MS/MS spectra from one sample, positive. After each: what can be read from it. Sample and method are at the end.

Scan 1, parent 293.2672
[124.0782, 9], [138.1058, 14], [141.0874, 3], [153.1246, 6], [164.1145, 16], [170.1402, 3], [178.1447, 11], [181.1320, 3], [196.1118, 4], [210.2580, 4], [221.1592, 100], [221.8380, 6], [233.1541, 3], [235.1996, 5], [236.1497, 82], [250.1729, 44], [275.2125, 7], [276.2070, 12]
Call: Ion formula C17H33N4+; adduct and structure open. This scan alone may not settle the call. Some main peaks are unassigned, so the spectrum may be mixed. Eluted at 4850 s.

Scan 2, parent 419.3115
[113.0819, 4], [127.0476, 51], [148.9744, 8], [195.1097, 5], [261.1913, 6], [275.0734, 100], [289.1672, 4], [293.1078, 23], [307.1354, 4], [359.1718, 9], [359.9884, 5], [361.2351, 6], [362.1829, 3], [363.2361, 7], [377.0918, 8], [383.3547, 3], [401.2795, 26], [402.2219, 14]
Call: Ion formula probably C26H43O4+. This scan alone may not settle the call. Some main peaks are unassigned, so the spectrum may be mixed. Eluted at 4857 s.

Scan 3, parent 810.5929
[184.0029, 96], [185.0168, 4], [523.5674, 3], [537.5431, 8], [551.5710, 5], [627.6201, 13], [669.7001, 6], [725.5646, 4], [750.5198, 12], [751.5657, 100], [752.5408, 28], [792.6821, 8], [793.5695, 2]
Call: Ion formula probably C46H85NO8P+. Eluted at 4865 s.

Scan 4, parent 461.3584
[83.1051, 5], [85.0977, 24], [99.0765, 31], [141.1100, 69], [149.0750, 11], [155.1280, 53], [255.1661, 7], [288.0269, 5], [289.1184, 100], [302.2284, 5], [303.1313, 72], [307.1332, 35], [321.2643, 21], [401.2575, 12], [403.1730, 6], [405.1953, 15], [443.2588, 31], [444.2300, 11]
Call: Ion formula probably C29H49O4+. This scan alone may not settle the call. Some main peaks are unassigned, so the spectrum may be mixed. Eluted at 4869 s.

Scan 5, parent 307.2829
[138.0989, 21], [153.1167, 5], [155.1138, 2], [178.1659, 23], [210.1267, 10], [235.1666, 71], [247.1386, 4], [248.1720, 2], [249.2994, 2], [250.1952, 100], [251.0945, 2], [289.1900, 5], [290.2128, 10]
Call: Ion formula C18H35N4+; adduct and structure open. This scan alone may not settle the call. Some main peaks are unassigned, so the spectrum may be mixed. Eluted at 4870 s.

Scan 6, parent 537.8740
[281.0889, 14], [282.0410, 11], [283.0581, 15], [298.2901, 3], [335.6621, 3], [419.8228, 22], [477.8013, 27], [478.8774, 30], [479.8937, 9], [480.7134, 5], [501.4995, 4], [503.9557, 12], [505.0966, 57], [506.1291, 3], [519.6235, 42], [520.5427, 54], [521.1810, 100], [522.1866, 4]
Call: Reads as inorganic or metal-containing ion. This scan alone may not settle the call. Eluted at 4874 s.

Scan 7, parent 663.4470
[383.1381, 9] C22H24O4P+, [439.1999, 42] C26H32O4P+, [495.2625, 100] C30H40O4P+, [551.3243, 16] C34H48O4P+
Call: [M+H]+ of C42H63O4P; probably Tris(2,4-di-tert-butylphenyl)phosphate, CC(C)(C)c1ccc(OP(=O)(Oc2ccc(C(C)(C)C)cc2C(C)(C)C)Oc2ccc(C(C)(C)C)cc2C(C)(C)C)c(C(C)(C)C)c1 or a near isomer. Class: Organic phosphoric acids and derivatives. Eluted at 4884 s.
Candidates for C42H63O4P [M+H]+, with the chance of each: Tris(2,4-di-tert-butylphenyl)phosphate, CC(C)(C)c1ccc(OP(=O)(Oc2ccc(C(C)(C)C)cc2C(C)(C)C)Oc2ccc(C(C)(C)C)cc2C(C)(C)C)c(C(C)(C)C)c1, p=43%; tris(3,5-ditert-butylphenyl) phosphate, CC(C)(C)c1cc(OP(=O)(Oc2cc(C(C)(C)C)cc(C(C)(C)C)c2)Oc2cc(C(C)(C)C)cc(C(C)(C)C)c2)cc(C(C)(C)C)c1, p=3%; not listed, p=54%

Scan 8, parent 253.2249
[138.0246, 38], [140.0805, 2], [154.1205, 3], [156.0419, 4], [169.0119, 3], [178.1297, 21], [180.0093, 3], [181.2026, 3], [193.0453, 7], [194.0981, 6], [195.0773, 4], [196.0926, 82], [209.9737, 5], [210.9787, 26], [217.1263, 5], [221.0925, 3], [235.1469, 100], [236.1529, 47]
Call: Ion formula C15H29N2O+; adduct and structure open. This scan alone may not settle the call. Some main peaks are unassigned, so the spectrum may be mixed. Eluted at 4887 s.

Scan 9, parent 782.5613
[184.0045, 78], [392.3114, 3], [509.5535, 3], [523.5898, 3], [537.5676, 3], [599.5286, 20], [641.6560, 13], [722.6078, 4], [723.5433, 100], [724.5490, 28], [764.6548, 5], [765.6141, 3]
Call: Ion formula probably C44H81NO8P+. This scan alone may not settle the call. Some main peaks are unassigned, so the spectrum may be mixed. Eluted at 4889 s.

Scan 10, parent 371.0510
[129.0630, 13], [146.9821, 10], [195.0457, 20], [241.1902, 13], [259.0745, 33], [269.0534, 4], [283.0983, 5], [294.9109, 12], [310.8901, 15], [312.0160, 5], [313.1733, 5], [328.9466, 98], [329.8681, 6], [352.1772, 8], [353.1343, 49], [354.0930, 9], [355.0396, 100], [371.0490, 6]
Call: Reads as metal adduct ion. This scan alone may not settle the call. Eluted at 4896 s.

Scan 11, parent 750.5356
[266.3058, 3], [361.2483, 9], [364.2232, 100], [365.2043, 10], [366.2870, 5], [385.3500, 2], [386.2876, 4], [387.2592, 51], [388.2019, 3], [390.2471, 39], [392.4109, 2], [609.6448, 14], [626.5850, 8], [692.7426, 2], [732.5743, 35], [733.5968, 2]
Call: Ion formula C43H77NO7P+; adduct and structure open. This scan alone may not settle the call. Eluted at 4897 s.

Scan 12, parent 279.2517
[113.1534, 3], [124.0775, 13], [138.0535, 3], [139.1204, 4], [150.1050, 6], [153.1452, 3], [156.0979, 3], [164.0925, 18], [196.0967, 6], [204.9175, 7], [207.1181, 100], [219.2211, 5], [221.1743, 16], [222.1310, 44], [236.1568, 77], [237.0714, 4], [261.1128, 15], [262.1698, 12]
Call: Ion formula probably C16H31N4+. This scan alone may not settle the call. Some main peaks are unassigned, so the spectrum may be mixed. Eluted at 4899 s.

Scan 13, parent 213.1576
[73.1071, 2], [99.0977, 3], [101.0625, 6], [112.0601, 6], [113.0679, 20], [138.0545, 30], [141.1372, 5] C8H17N2+ (loss of C3H4O2), [153.0902, 100] C9H13O2+ (loss of C2H8N2), [154.0785, 4], [155.1049, 41] C9H15O2+ (loss of C2H6N2), [156.0882, 8], [170.0549, 3], [171.0065, 5], [195.1155, 18], [196.0843, 10]
Call: Ion formula probably C11H21N2O2+. Eluted at 4900 s.

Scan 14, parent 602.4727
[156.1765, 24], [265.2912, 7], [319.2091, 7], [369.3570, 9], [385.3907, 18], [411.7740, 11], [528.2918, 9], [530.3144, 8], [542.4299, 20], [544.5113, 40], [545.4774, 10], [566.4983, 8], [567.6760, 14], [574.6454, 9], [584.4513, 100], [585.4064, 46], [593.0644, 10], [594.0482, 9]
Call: Ion formula probably C37H64NO5+. This scan alone may not settle the call. Eluted at 4903 s.

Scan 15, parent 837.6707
[146.9807, 13] C2H5NaO4P+, [184.0719, 28], [185.0755, 3], [614.6187, 2], [632.6283, 2], [654.6106, 100] C42H81NNaO2+, [778.6025, 30] C44H86NNaO6P+ (loss of C3H9N)
Call: Likely the lipid SM 42:1;O2 (C47H95N2O6P, [M+Na]+). Eluted at 4904 s.

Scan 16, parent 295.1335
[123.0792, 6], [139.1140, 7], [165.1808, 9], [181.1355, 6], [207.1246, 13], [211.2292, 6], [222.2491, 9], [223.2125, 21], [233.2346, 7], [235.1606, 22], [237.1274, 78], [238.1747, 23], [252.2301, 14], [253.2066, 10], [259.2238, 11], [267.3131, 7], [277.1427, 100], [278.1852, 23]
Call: Reads as siloxane background ion. This scan alone may not settle the call. Eluted at 4909 s.

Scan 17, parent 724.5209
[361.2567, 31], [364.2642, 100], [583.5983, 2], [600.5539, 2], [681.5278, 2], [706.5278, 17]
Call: Ion formula probably C41H75NO7P+. Eluted at 4913 s.

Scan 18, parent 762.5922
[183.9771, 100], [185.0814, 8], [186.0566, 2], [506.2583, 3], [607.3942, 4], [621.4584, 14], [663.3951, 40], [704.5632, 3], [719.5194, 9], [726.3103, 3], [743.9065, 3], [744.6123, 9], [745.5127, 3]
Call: Ion formula probably C42H85NO8P+. This scan alone may not settle the call. Eluted at 4915 s.

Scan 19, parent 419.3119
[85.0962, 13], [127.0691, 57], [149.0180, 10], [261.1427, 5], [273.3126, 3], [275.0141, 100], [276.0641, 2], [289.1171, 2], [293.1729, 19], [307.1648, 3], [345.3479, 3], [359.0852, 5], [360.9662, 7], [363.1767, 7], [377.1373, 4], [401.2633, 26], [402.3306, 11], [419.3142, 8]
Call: Ion formula probably C26H43O4+. Some main peaks are unassigned, so the spectrum may be mixed. Eluted at 4918 s.

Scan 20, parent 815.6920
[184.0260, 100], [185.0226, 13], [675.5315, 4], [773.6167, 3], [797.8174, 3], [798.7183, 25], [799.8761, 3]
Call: Ion formula probably C47H96N2O6P+. Eluted at 4924 s.

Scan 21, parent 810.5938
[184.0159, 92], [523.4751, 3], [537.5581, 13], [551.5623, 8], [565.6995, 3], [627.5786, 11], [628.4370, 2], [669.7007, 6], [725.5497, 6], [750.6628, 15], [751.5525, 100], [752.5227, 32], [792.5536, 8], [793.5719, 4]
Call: Ion formula probably C46H85NO8P+. Eluted at 4928 s.

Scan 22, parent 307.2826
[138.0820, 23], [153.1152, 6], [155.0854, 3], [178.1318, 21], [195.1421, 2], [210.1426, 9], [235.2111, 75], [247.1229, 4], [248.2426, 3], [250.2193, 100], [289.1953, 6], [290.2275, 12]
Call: Ion formula C18H35N4+; adduct and structure open. This scan alone may not settle the call. Some main peaks are unassigned, so the spectrum may be mixed. Eluted at 4930 s.

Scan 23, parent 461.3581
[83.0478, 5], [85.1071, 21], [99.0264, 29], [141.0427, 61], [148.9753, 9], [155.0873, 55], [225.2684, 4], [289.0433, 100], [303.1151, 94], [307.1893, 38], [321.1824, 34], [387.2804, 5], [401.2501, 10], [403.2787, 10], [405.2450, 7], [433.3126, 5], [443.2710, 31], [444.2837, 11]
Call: Ion formula C29H49O4+; adduct and structure open. This scan alone may not settle the call. Some main peaks are unassigned, so the spectrum may be mixed. Eluted at 4930 s.

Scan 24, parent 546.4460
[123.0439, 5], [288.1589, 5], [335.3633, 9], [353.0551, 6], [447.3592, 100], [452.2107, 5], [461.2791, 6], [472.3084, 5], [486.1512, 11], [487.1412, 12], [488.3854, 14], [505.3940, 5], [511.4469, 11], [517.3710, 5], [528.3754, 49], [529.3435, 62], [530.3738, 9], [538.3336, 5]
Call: Ion formula probably C34H60NO4+. Eluted at 4931 s.

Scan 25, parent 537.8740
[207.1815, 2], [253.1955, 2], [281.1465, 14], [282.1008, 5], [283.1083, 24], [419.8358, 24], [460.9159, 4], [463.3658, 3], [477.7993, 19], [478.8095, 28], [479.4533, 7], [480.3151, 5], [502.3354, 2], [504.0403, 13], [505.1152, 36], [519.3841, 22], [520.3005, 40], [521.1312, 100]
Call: Reads as inorganic or metal-containing ion. This scan alone may not settle the call. Eluted at 4938 s.

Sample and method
Organism or sample type: Mus musculus
Strain: C57BL/6J
Method: LC-MS/MS lipidomics, HSS T3 column, Velos Orbitrap, positive mode
Material: lung
Title: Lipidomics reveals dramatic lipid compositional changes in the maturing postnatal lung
